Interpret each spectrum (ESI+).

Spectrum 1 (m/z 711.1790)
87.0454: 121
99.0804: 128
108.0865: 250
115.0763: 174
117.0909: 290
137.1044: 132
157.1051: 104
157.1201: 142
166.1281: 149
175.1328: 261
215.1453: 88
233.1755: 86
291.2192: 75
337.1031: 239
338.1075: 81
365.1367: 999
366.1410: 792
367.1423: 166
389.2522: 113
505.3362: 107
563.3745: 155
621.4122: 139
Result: By mass alone: 87.0454 C4H7O2+. No confident formula. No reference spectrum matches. Retention time: 9.7 min.

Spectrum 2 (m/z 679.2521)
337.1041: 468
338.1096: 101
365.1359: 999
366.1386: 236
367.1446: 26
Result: Tentative formulas, best first: C40H39O10+, score 0.14. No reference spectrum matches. Retention time: 9.8 min.

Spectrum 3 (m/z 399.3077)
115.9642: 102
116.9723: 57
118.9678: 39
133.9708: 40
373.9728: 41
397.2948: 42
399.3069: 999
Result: Tentative composition C28H40Na+. This ion alone may not settle the call. Retention time: 10.0 min.

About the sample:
Mass spectrometer: maXis
Run type: blank
Method: C18 RP-UPLC maXis Impact positive mode
